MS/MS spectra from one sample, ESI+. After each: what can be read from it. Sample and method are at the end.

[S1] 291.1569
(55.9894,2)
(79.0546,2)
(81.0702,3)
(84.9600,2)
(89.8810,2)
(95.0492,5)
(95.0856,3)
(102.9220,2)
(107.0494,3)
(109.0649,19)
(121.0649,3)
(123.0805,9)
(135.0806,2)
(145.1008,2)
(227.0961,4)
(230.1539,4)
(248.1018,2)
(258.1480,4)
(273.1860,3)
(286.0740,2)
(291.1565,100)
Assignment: Tentative composition C15H24NaO4+. A better scan would help confirm this. Estimated probability 0.77. RT 4.9 min.
Assigned peaks: 79.0546 = C6H7+; 81.0702 = C6H9+; 95.0492 = C6H7O+; 95.0856 = C7H11+; 107.0494 = C7H7O+; 109.0649 = C7H9O+; 121.0649 = C8H9O+; 123.0805 = C8H11O+; 135.0806 = C9H11O+; 145.1008 = C11H13+; 248.1018 = C12H17NaO4+•; 291.1565 = precursor

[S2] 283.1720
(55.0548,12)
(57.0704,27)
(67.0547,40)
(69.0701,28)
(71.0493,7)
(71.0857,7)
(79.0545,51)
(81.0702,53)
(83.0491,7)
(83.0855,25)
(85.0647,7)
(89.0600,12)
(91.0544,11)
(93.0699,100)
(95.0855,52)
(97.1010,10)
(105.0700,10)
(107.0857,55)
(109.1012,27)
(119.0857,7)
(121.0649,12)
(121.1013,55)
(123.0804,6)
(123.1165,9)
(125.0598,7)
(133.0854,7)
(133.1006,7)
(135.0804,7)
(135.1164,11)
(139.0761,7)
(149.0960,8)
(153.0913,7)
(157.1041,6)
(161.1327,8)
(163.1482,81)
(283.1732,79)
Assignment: Tentative composition C16H27O2S+. Another ion of the same compound would help confirm this. Estimated probability 0.80. RT 4.9 min.
Assigned peaks: 55.0548 = C4H7+; 57.0704 = C4H9+; 67.0547 = C5H7+; 69.0701 = C5H9+; 71.0493 = C4H7O+; 71.0857 = C5H11+; 79.0545 = C6H7+; 81.0702 = C6H9+; 83.0491 = C5H7O+; 83.0855 = C6H11+; 85.0647 = C5H9O+; 91.0544 = C7H7+; 93.0699 = C7H9+; 95.0855 = C7H11+; 97.1010 = C7H13+; 105.0700 = C8H9+; 107.0857 = C8H11+; 109.1012 = C8H13+; 119.0857 = C9H11+; 121.0649 = C8H9O+; 121.1013 = C9H13+; 123.0804 = C8H11O+; 123.1165 = C9H15+; 125.0598 = C7H9O2+; 133.1006 = C10H13+; 135.0804 = C9H11O+; 135.1164 = C10H15+; 139.0761 = C8H11O2+; 149.0960 = C10H13O+; 153.0913 = C9H13O2+; 157.1041 = C9H17S+; 161.1327 = C12H17+; 163.1482 = C12H19+; 283.1732 = precursor

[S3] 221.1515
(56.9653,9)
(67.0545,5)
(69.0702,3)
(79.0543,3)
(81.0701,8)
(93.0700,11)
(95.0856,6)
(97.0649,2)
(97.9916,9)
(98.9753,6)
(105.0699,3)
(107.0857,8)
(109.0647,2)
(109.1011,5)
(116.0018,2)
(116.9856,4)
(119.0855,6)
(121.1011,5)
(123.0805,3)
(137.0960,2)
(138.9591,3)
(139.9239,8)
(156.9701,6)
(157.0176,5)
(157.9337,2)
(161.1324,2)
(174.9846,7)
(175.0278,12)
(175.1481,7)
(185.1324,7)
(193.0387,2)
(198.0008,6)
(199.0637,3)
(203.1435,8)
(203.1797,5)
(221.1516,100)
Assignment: Composition C12H22NaO2+; not identified further. Another ion of the same compound would help confirm this. RT 4.9 min.

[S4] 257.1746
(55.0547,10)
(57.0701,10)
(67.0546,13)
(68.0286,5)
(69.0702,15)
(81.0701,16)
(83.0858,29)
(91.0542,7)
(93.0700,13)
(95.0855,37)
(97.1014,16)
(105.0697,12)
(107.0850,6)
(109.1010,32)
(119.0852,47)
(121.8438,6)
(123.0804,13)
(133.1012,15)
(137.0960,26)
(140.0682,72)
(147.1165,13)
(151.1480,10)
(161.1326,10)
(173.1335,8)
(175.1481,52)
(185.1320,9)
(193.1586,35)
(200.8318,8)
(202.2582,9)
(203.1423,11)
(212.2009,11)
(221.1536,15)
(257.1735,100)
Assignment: Likely formula C14H24O4 ([M+H]+, ion C14H25O4+). Estimated probability 0.73. RT 4.9 min.
Assigned peaks: 55.0547 = C4H7+; 57.0701 = C4H9+; 67.0546 = C5H7+; 69.0702 = C5H9+; 81.0701 = C6H9+; 83.0858 = C6H11+; 91.0542 = C7H7+; 93.0700 = C7H9+; 95.0855 = C7H11+; 97.1014 = C7H13+; 105.0697 = C8H9+; 107.0850 = C8H11+; 109.1010 = C8H13+; 119.0852 = C9H11+; 123.0804 = C8H11O+; 133.1012 = C10H13+; 137.0960 = C9H13O+; 147.1165 = C11H15+; 151.1480 = C11H19+; 161.1326 = C12H17+ (C2H8O4 lost); 173.1335 = C13H17+ (CH8O4 lost); 175.1481 = C13H19+ (CH6O4 lost); 185.1320 = C14H17+ (H8O4 lost); 193.1586 = C13H21O+ (CH2O2 + H2O lost); 203.1423 = C14H19O+ (3 H2O lost); 221.1536 = C14H21O2+ (2 H2O lost); 257.1735 = precursor

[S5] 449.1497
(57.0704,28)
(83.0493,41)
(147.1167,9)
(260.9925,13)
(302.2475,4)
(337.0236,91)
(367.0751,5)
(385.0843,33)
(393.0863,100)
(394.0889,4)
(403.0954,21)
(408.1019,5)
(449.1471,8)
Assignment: Losses from the precursor: C4H8 to 393.0863. By mass alone: 147.1167 C11H15+, 83.0493 C5H7O+, 57.0704 C4H9+. Formula: undetermined. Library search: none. RT 4.9 min.

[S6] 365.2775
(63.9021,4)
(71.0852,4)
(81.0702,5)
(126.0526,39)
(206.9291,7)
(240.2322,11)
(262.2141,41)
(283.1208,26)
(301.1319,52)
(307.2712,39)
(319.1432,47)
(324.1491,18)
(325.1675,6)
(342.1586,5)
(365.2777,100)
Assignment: Tentative composition C19H38N2NaO3+. RT 4.9 min.

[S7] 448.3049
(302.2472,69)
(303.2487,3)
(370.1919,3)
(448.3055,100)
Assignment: Tentative composition C26H42NO5+. A better scan would help confirm this. Estimated probability 0.69. RT 4.9 min.
Assigned peaks: 302.2472 = C20H32NO+; 448.3055 = precursor

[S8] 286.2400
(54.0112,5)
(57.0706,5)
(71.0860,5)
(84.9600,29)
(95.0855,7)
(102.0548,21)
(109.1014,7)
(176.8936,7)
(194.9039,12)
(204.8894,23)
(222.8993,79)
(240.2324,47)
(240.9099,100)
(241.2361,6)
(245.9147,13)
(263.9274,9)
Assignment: Formula: undetermined. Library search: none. RT 5.0 min.

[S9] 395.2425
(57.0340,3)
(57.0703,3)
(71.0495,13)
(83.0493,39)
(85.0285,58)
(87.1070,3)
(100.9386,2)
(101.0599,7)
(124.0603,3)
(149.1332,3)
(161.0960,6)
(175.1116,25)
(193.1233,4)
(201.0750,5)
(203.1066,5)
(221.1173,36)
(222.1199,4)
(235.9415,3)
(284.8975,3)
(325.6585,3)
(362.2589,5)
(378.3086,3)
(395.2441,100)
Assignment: Tentative composition C22H35O6+. Another ion of the same compound would help confirm this. Estimated probability 0.79. RT 5.0 min.
Assigned peaks: 57.0340 = C3H5O+; 57.0703 = C4H9+; 71.0495 = C4H7O+; 83.0493 = C5H7O+; 85.0285 = C4H5O2+; 101.0599 = C5H9O2+; 149.1332 = C11H17+; 161.0960 = C11H13O+; 175.1116 = C12H15O+; 193.1233 = C12H17O2+; 201.0750 = C9H13O5+; 203.1066 = C13H15O2+; 221.1173 = C13H17O3+; 395.2441 = precursor

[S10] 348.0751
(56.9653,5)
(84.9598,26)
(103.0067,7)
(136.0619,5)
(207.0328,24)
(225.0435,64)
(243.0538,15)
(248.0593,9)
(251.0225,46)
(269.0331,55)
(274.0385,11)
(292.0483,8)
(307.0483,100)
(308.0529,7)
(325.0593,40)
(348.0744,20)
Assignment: Likely metal adduct ion. Estimated probability 0.64. RT 5.0 min.

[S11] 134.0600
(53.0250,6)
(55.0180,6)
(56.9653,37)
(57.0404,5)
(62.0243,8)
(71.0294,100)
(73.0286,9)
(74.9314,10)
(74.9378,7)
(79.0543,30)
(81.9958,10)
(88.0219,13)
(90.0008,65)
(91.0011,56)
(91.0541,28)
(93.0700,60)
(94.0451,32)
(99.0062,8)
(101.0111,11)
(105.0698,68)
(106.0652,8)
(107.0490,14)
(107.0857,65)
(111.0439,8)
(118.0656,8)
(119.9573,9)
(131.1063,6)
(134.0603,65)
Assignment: Tentative composition C8H8NO+. Some main peaks are unassigned, so the spectrum may be mixed. RT 5.0 min.

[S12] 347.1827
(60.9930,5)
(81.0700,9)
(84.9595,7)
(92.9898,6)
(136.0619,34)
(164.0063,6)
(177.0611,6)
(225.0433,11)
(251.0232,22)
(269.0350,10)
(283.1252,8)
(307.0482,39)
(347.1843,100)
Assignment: Tentative composition C18H28NaO5+. Another ion of the same compound would help confirm this. RT 5.0 min.

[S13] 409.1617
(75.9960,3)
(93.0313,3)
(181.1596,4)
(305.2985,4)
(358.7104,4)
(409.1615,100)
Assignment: Tentative composition C22H26NaO6+. RT 5.0 min.

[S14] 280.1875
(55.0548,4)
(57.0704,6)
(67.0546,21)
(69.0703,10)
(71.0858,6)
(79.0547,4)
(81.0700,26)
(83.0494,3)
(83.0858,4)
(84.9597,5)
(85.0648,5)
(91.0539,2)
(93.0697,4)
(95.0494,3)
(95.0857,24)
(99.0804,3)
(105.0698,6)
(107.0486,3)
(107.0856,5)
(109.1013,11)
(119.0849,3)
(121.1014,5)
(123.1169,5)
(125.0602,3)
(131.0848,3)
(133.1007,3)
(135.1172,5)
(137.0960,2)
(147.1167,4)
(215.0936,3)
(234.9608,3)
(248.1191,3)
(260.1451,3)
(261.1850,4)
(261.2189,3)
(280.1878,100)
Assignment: Tentative composition C14H27NNaO3+. Another ion of the same compound would help confirm this. Estimated probability 0.83. RT 5.1 min.
Assigned peaks: 55.0548 = C4H7+; 57.0704 = C4H9+; 67.0546 = C5H7+; 69.0703 = C5H9+; 71.0858 = C5H11+; 79.0547 = C6H7+; 81.0700 = C6H9+; 83.0494 = C5H7O+; 83.0858 = C6H11+; 85.0648 = C5H9O+; 91.0539 = C7H7+; 93.0697 = C7H9+; 95.0494 = C6H7O+; 95.0857 = C7H11+; 99.0804 = C6H11O+; 105.0698 = C8H9+; 107.0486 = C7H7O+; 107.0856 = C8H11+; 109.1013 = C8H13+; 119.0849 = C9H11+; 121.1014 = C9H13+; 123.1169 = C9H15+; 125.0602 = C7H9O2+; 131.0848 = C10H11+; 133.1007 = C10H13+; 135.1172 = C10H15+; 137.0960 = C9H13O+; 147.1167 = C11H15+; 280.1878 = precursor

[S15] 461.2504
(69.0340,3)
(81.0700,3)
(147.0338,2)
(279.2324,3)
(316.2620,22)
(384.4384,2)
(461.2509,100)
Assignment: Tentative composition C24H38NaO7+. Another ion of the same compound would help confirm this. Estimated probability 0.76. RT 5.2 min.
Assigned peaks: 69.0340 = C4H5O+; 81.0700 = C6H9+; 279.2324 = C18H31O2+; 461.2509 = precursor

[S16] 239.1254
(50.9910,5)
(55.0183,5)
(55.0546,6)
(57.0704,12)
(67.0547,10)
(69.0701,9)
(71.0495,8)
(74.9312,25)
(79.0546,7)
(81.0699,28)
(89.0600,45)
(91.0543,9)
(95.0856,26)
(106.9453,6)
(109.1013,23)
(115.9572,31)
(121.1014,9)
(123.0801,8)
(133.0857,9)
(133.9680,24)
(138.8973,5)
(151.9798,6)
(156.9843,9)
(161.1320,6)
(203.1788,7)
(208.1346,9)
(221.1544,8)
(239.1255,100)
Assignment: Tentative composition C11H20NaO4+. Estimated probability 0.66. RT 5.2 min.
Candidates for C11H20O4 [M+Na]+, with the chance of each: 0.23 Undecanedioic acid, O=C(O)CCCCCCCCCC(=O)O; 0.77 none of these
Assigned peaks: 55.0183 = C3H3O+; 55.0546 = C4H7+; 57.0704 = C4H9+; 67.0547 = C5H7+; 69.0701 = C5H9+; 71.0495 = C4H7O+; 79.0546 = C6H7+; 81.0699 = C6H9+; 89.0600 = C4H9O2+; 91.0543 = C7H7+; 95.0856 = C7H11+; 109.1013 = C8H13+; 121.1014 = C9H13+; 123.0801 = C8H11O+; 133.0857 = C6H13O3+; 239.1255 = precursor

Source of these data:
Sample origin: Mus musculus
Acquired on: Q Exactive
Study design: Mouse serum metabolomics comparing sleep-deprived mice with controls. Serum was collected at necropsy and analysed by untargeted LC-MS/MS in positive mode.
Extract: methanol-water (4:1)
Material: serum
Treatment: control (no sleep deprivation)
Strain: C57BL/6N
Health: healthy
Method: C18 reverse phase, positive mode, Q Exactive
Project: ONR Primary - plasma
Keywords: sleep, GNPS, plasma, metabolomics
